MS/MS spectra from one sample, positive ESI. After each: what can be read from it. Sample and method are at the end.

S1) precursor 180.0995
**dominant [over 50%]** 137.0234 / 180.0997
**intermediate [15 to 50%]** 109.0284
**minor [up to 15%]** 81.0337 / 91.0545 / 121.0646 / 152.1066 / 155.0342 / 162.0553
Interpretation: Composition C8H15NNaO2+; not identified further. This ion alone may not settle the call. tR 1.8 min.

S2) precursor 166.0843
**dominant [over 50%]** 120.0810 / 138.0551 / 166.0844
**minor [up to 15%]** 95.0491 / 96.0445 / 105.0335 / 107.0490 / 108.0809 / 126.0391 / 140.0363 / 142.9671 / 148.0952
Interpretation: Composition C7H13NNaO2+; not identified further. Possibly formed in the source. tR 1.5 min.

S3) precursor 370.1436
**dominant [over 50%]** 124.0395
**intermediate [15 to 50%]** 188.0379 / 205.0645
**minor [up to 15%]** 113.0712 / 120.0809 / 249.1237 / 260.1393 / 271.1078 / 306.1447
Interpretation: Small ions: 124.0395 C6H6NO2+, 120.0809 C8H10N+, 113.0712 C5H9N2O+. Ranked ion formulas (unconfirmed): C16H24N3O5S+ (score 0.34, explains 95%). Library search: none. tR 1.5 min.

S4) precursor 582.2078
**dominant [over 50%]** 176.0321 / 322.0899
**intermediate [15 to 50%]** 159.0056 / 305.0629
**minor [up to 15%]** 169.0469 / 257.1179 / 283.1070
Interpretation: Ranked ion formulas (unconfirmed): C25H38NNaO11P+ (score 0.12, explains 100%). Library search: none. tR 1.6 min.

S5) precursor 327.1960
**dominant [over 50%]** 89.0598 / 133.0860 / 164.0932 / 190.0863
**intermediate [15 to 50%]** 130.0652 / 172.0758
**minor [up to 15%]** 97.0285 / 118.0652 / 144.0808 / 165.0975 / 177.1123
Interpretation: Ion formula probably C21H27O3+. This spectrum alone may not be enough to confirm it. Some main peaks are unassigned, so the spectrum may be mixed. tR 1.8 min.

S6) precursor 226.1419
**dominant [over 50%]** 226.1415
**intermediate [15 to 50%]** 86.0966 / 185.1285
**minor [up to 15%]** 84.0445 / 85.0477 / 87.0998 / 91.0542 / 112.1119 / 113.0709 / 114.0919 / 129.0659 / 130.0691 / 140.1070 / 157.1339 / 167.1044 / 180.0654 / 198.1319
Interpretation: Small ions: 157.1339 C8H17N2O+, 112.1119 C7H14N+, 91.0542 C7H7+, 86.0966 C5H12N+, 84.0445 C4H6NO+. No confident formula. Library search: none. tR 1.7 min.

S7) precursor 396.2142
**dominant [over 50%]** 187.1442 [C9H19N2O2+]
**intermediate [15 to 50%]** 86.0965 [C5H12N+] / 118.0863 [C5H12NO2+] / 215.1391 [C10H19N2O3+] / 264.1420
**minor [up to 15%]** 101.0711 [C4H9N2O+] / 136.0756 [C8H10NO+] / 142.1227 [C8H16NO+] / 147.0918 / 165.0543 / 182.0815 [C9H12NO3+] / 215.0224 / 233.0332 / 263.1392 [C14H19N2O3+]
Interpretation: Ion C19H30N3O6+, likely [M+H]+ of C19H29N3O6; structure open. (p = 0.95). tR 1.8 min.
Possible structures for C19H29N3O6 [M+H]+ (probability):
  Thr-Ile-Tyr, CCC(C)C(NC(=O)C(N)C(C)O)C(=O)NC(Cc1ccc(O)cc1)C(=O)O 7%
  Thr-Leu-Tyr, CC(C)CC(NC(=O)C(N)C(C)O)C(=O)NC(Cc1ccc(O)cc1)C(=O)O 4%
  none of these 89%

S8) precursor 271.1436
**dominant [over 50%]** 136.0757 [C8H10NO+]
**intermediate [15 to 50%]** 91.0543 [C7H7+]
Interpretation: Ion formula probably C16H19N2O2+. (p = 0.87). tR 1.7 min.

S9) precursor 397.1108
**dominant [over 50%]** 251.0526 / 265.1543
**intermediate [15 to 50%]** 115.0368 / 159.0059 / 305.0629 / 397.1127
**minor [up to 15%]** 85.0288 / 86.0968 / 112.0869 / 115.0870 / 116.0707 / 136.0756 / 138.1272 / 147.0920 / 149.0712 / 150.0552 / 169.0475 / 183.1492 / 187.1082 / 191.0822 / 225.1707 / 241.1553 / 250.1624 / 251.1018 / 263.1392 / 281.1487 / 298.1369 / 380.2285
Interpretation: Neutral losses: C6H10O4 to 251.0526. Small ions: 115.0870 C5H11N2O+, 112.0869 C5H10N3+, 86.0968 C5H12N+, 85.0288 C4H5O2+. No confident formula. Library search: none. tR 1.5 min.

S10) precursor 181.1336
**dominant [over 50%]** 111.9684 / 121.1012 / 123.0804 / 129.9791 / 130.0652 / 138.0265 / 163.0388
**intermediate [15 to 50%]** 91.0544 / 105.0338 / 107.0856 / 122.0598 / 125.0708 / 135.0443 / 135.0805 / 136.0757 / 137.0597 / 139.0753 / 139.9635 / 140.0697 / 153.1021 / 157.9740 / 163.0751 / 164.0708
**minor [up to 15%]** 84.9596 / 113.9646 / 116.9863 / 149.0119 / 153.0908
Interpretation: Ion formula probably C10H17N2O+. tR 1.7 min.

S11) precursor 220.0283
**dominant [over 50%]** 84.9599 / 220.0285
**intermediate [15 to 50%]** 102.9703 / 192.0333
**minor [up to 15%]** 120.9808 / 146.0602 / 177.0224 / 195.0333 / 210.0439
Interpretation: Probably not a sample metabolite as such: calcium adduct ion, CaC9H10NO3+. (p = 0.86). tR 1.7 min.

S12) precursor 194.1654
**dominant [over 50%]** 177.1389 [C11H17N2+ (NH3 lost)]
**intermediate [15 to 50%]** 135.0442 / 194.1655 [precursor]
**minor [up to 15%]** 122.0840 / 131.0704 / 135.0919 [C8H11N2+ (C3H9N lost)] / 139.0866 / 176.1184
Interpretation: Ion C11H20N3+, likely [M+H]+ of C11H19N3; structure open. Likely class: Diazines. (p = 0.85). tR 1.5 min.

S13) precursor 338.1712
**dominant [over 50%]** 145.0973 [C6H13N2O2+] / 173.0923 [C7H13N2O3+]
**intermediate [15 to 50%]** 101.0711 [C4H9N2O+] / 120.0809 [C8H10N+] / 166.0865 [C9H12NO2+]
**minor [up to 15%]** 84.0446 / 100.0758 [C5H10NO+] / 127.0867 [C6H11N2O+] / 237.1237 [C12H17N2O3+]
Interpretation: [M+H]+ of C16H23N3O5; a weak lead is Thr-Ala-Phe, CC(NC(=O)C(N)C(C)O)C(=O)NC(Cc1ccccc1)C(=O)O or something close to it. (p = 0.51). tR 1.6 min.
Possible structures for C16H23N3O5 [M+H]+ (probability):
  Thr-Ala-Phe, CC(NC(=O)C(N)C(C)O)C(=O)NC(Cc1ccccc1)C(=O)O 27%
  Ala-Thr-Phe, CC(N)C(=O)NC(C(=O)NC(Cc1ccccc1)C(=O)O)C(C)O 5%
  none of these 68%

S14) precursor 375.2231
**dominant [over 50%]** 173.1287 [C8H17N2O2+]
**intermediate [15 to 50%]** 86.0966 [C5H12N+] / 143.1181 [C7H15N2O+] / 159.1129 [C7H15N2O2+] / 187.1080 [C8H15N2O3+] / 189.1233 [C8H17N2O3+] / 201.1236 [C9H17N2O3+] / 205.1185 [C8H17N2O4+]
**minor [up to 15%]** 101.0713 [C4H9N2O+] / 118.0862 [C5H12NO2+] / 128.1070 [C7H14NO+] / 129.1024 [C6H13N2O+] / 130.1590 [C8H20N+] / 131.1629 / 140.0684 / 171.1125 [C8H15N2O2+] / 175.1078 [C7H15N2O3+] / 225.1600 [C12H21N2O2+] / 258.1449 [C11H20N3O4+] / 270.1808 [C13H24N3O3+] / 309.1804 / 330.0987
Interpretation: Ion formula probably C16H31N4O6+. (p = 0.73). tR 1.5 min.

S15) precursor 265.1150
**dominant [over 50%]** 265.1157 [precursor]
**intermediate [15 to 50%]** 85.0650 [C5H9O+] / 130.0500 [C5H8NO3+]
**minor [up to 15%]** 83.0606 [C4H7N2+] / 84.0446 [C4H6NO+] / 86.0967 [C5H12N+] / 91.0541 [C7H7+] / 106.0487 / 109.0400 [C5H5N2O+] / 109.1015 [C8H13+] / 116.0710 [C5H10NO2+] / 120.0809 [C8H10N+] / 129.0658 [C5H9N2O2+] / 136.0505 / 136.0757 [C8H10NO+] / 145.0861 [C7H13O3+] / 152.0453 / 155.1069 [C9H15O2+] / 166.0862 [C9H12NO2+ (C2H6NNaO2 lost)] / 173.1176 [C9H17O3+ (C2HN2NaO lost)] / 176.0684 [C8H11NNaO2+ (C3H7NO2 lost)] / 192.1131 / 194.1285 / 220.1087 / 229.1434 / 237.1351 / 242.0619 / 248.1028
Interpretation: Ion C11H18N2NaO4+, likely [M+Na]+ of C11H18N2O4; structure open. This ion alone may not settle the call. (p = 0.74). tR 1.7 min.

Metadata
Organism or sample type: Amycolatopsis
Mass spectrometer: Q-Exactive
Preparation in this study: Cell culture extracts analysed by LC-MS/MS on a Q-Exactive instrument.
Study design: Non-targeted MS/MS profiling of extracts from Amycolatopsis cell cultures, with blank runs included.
Run details: material: cell culture extract; method: Q-Exactive LC-MS/MS
Study: Amycolatopsis Extracts
